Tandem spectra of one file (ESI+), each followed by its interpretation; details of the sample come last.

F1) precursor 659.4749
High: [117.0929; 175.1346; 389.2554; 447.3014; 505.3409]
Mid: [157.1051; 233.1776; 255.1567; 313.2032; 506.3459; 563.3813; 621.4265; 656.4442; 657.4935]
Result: Candidate ion formulas, none certain: C36H67O10+ (score 0.31, explains 82%). RT = 8.7 min

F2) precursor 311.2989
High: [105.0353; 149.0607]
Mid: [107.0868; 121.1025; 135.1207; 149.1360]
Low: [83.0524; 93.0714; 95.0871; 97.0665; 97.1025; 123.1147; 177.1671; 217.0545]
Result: Small ions: 107.0868 C8H11+, 97.1025 C7H13+, 95.0871 C7H11+, 93.0714 C7H9+. RT = 7.7 min

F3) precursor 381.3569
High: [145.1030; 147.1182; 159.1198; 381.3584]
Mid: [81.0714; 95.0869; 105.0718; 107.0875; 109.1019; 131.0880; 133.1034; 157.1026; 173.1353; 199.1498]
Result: Small ions: 107.0875 C8H11+, 95.0869 C7H11+, 81.0714 C6H9+. RT = 7.6 min

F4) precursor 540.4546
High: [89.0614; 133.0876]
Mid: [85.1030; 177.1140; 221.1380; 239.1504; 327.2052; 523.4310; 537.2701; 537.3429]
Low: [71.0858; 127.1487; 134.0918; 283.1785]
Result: Best ion formula, uncertain: C29H58N5O4+. This spectrum alone may not be enough to confirm it. RT = 7.6 min.
Fragment ions: 71.0858 C5H11+; 85.1030 C6H13+; 127.1487 C9H19+; 239.1504 C11H19N4O2+; 327.2052 C15H27N4O4+

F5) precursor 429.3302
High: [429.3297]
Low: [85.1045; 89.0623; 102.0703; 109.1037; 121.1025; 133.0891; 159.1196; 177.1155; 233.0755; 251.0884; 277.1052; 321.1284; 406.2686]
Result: Small ions: 121.1025 C9H13+. RT = 7.2 min

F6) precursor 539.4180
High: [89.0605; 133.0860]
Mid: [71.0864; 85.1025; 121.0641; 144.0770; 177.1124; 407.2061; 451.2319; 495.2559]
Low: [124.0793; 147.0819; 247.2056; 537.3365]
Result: Ion C28H59O9+, likely [M+H]+ of C28H58O9; structure open. RT = 7.1 min.
Chance of each structure for C28H58O9 [M+H]+: Octaethylene glycol monododecyl ether, CCCCCCCCCCCCOCCOCCOCCOCCOCCOCCOCCOCCO 0.42; CC(C)CC(C)CC(CC(C)C)OCCOCCOCCOCCOCCOCCOCCOCCO 0.03; not listed 0.55
Fragment ions: 71.0864 C5H11+; 85.1025 C6H13+; 89.0605 C4H9O2+; 121.0641 C8H9O+; 133.0860 C6H13O3+; 147.0819 C10H11O+; 177.1124 C8H17O4+; 247.2056 C17H27O+

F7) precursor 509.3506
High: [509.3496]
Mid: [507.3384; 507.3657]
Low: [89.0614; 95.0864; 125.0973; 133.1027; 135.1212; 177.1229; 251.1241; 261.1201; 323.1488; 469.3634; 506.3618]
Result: Small ions: 95.0864 C7H11+, 89.0614 C4H9O2+. RT = 8.4 min

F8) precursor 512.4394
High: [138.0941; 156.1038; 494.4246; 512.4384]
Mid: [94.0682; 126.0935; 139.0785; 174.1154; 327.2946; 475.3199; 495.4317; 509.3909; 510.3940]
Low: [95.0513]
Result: Small ions: 126.0935 C7H12NO+, 95.0513 C6H7O+. RT = 8.7 min

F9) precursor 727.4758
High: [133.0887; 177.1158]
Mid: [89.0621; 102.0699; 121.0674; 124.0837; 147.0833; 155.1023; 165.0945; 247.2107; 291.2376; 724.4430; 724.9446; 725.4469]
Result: Unknown. RT = 6.9 min

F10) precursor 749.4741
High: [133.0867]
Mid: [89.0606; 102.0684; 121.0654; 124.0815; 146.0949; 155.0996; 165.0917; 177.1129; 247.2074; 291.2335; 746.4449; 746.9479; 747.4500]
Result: Small ions: 89.0606 C4H9O2+. RT = 6.9 min

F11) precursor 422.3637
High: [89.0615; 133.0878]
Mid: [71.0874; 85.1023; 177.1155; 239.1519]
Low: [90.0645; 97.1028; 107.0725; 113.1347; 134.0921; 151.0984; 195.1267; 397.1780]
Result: Small ions: 97.1028 C7H13+, 89.0615 C4H9O2+, 85.1023 C6H13+, 71.0874 C5H11+. RT = 7.3 min

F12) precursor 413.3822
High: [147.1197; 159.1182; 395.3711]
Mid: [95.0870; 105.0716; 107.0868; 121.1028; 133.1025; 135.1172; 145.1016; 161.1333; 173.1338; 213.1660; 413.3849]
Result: Precursor loses H2O to 395.3711. Small ions: 121.1028 C9H13+, 107.0868 C8H11+, 95.0870 C7H11+. Candidate ion formulas, none certain: C26H53OS+ (score 0.11, explains 96%). RT = 8.3 min

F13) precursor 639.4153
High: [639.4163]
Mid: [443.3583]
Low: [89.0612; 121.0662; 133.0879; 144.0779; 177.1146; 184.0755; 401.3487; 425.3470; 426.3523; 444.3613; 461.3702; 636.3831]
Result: Small ions: 89.0612 C4H9O2+. RT = 7.1 min

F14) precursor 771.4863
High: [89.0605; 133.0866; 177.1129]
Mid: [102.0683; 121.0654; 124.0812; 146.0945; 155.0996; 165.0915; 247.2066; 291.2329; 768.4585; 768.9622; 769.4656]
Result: Small ions: 89.0605 C4H9O2+. RT = 6.9 min

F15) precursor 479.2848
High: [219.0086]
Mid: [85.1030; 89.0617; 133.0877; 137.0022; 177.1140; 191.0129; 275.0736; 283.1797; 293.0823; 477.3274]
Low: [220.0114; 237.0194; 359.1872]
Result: Small ions: 89.0617 C4H9O2+, 85.1030 C6H13+. RT = 7.4 min

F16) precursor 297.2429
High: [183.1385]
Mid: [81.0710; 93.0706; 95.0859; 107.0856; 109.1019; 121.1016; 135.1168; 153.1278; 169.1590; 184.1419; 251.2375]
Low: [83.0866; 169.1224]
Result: Ion formula C18H33O3+; adduct and structure open. A better scan would help confirm this. RT = 7.1 min.
Fragment ions: 81.0710 C6H9+; 83.0866 C6H11+; 93.0706 C7H9+; 95.0859 C7H11+; 107.0856 C8H11+; 109.1019 C8H13+; 121.1016 C9H13+; 135.1168 C10H15+; 153.1278 C10H17O+; 169.1224 C10H17O2+; 169.1590 C11H21O+; 183.1385 C11H19O2+; 251.2375 C17H31O+ (CH2O2 lost)

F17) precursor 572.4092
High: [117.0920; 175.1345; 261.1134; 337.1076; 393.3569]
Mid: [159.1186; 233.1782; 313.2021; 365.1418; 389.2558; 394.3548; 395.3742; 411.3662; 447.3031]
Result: Best ion formula, uncertain: C31H58NO8+. This spectrum alone may not be enough to confirm it. RT = 8.0 min.
Fragment ions: 117.0920 C6H13O2+; 159.1186 C12H15+; 175.1345 C9H19O3+; 261.1134 C15H17O4+; 313.2021 C17H29O5+; 389.2558 C20H37O7+; 393.3569 C29H45+; 411.3662 C29H47O+

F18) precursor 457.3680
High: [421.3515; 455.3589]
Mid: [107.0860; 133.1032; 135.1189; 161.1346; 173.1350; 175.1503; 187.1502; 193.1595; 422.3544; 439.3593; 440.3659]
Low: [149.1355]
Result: Precursor loses H2O to 439.3593, 2 H2O to 421.3515. Candidate ion formulas, none certain: C30H49O3+ (score 0.90, explains 89%). If C30H49O3+: assigned ions: 439.3593 C30H47O2+, 421.3515 C30H45O+, 193.1595 C13H21O+, 187.1502 C14H19+, 175.1503 C13H19+, 173.1350 C13H17+, 161.1346 C12H17+, 135.1189 C10H15+, 133.1032 C10H13+, 107.0860 C8H11+. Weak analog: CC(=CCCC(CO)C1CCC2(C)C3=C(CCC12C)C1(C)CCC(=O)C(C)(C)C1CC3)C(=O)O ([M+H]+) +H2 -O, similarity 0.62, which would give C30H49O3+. RT = 8.0 min

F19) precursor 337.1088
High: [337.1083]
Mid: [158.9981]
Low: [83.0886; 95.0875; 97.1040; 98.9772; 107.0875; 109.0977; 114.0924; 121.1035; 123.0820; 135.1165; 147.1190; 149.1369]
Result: Best ion formula, uncertain: C18H18NaO5+. This ion alone may not settle the call. RT = 8.0 min

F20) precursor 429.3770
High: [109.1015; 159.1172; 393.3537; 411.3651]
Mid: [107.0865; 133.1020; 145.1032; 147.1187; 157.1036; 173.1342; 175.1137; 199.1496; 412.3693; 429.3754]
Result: Ion C29H49O2+, likely [M+H]+ of C29H48O2; structure open. RT = 8.3 min.
Chance of each structure for C29H48O2 [M+H]+: CCC(CCC(C)C1CCC2C3C(=O)C=C4CC(O)CCC4(C)C3CCC12C)C(C)C 0.12; CCC(CCC(C)C1CCC2C3C(C=O)=C4CC(O)CCC4(C)C3CCC12C)C(C)C 0.08; Stigmastane-3,6-dione, CCC(CCC(C)C1CCC2C3CC(=O)C4CC(=O)CCC4(C)C3CCC12C)C(C)C 0.04; not listed 0.76
Fragment ions: 107.0865 C8H11+; 109.1015 C8H13+; 133.1020 C10H13+; 145.1032 C11H13+; 147.1187 C11H15+; 157.1036 C12H13+; 159.1172 C12H15+; 173.1342 C13H17+; 175.1137 C12H15O+; 199.1496 C15H19+; 393.3537 C29H45+ (2 H2O lost); 411.3651 C29H47O+ (H2O lost); 429.3754 C29H49O2+ precursor

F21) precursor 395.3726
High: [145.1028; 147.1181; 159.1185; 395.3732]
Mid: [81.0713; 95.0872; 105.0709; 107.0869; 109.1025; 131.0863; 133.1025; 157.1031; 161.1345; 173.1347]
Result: Small ions: 109.1025 C8H13+, 107.0869 C8H11+, 95.0872 C7H11+, 81.0713 C6H9+. RT = 7.7 min

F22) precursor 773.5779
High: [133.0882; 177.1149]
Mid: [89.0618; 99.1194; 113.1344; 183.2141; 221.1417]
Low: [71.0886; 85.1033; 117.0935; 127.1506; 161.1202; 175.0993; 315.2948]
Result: Small ions: 113.1344 C8H17+, 89.0618 C4H9O2+, 85.1033 C6H13+. RT = 7.3 min

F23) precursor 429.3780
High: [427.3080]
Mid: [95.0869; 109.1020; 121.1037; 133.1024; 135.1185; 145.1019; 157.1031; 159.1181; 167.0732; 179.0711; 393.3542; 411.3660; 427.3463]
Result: Best ion formula, uncertain: C29H49O2+. This spectrum alone may not be enough to confirm it. RT = 7.7 min.
Chance of each structure for C29H48O2 [M+H]+: CCC(CCC(C)C1CCC2C3C(=O)C=C4CC(O)CCC4(C)C3CCC12C)C(C)C 0.18; CCC(CCC(C)C1CCC2C3C(C=O)=C4CC(O)CCC4(C)C3CCC12C)C(C)C 0.05; not listed 0.77
Fragment ions: 95.0869 C7H11+; 109.1020 C8H13+; 133.1024 C10H13+; 135.1185 C10H15+; 145.1019 C11H13+; 157.1031 C12H13+; 159.1181 C12H15+; 393.3542 C29H45+ (2 H2O lost); 411.3660 C29H47O+ (H2O lost)

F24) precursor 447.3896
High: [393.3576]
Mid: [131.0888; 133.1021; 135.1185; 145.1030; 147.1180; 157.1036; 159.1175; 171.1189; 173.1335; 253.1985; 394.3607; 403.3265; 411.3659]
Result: Ion C29H51O3+, likely [M+H]+ of C29H50O3; structure open. Class: Steroids and steroid derivatives. RT = 8.1 min.
Fragment ions: 133.1021 C10H13+; 135.1185 C10H15+; 145.1030 C11H13+; 147.1180 C11H15+; 157.1036 C12H13+; 159.1175 C12H15+; 171.1189 C13H15+; 173.1335 C13H17+; 403.3265 C26H43O3+ (C3H8 lost); 411.3659 C29H47O+ (2 H2O lost)

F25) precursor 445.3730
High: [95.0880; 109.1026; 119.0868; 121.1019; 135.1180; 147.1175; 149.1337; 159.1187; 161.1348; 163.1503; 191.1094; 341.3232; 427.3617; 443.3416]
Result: Precursor loses H2O to 427.3617. Candidate ion formulas, none certain: C29H49O3+ (score 0.69, explains 90%). If C29H49O3+: main product ions: 427.3617 C29H47O2+, 341.3232 C25H41+, 191.1094 C12H15O2+, 163.1503 C12H19+, 161.1348 C12H17+, 159.1187 C12H15+, 149.1337 C11H17+, 147.1175 C11H15+, 135.1180 C10H15+, 121.1019 C9H13+, 119.0868 C9H11+, 109.1026 C8H13+. RT = 8.6 min

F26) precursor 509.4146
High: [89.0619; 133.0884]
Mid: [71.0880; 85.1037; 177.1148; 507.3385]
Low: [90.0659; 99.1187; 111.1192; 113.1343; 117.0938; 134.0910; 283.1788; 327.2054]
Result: Small ions: 113.1343 C8H17+, 99.1187 C7H15+. RT = 7.3 min

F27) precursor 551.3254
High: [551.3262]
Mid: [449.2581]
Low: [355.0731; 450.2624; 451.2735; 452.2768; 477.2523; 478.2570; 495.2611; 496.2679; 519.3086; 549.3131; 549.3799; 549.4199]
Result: Precursor loses C4H8 to 495.2611. RT = 8.4 min

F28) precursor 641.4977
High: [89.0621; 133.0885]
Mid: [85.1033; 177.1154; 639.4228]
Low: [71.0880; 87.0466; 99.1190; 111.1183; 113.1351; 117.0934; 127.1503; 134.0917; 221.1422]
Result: Small ions: 127.1503 C9H19+, 111.1183 C8H15+, 85.1033 C6H13+. RT = 7.2 min

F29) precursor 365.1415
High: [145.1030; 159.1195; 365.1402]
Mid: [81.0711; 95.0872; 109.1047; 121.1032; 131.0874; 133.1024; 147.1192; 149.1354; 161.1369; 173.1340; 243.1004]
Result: Best ion formula, uncertain: C22H21O5+. RT = 8.7 min

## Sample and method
Mass spectrometer: maXis
This injection: material: swab; dose: low
Project: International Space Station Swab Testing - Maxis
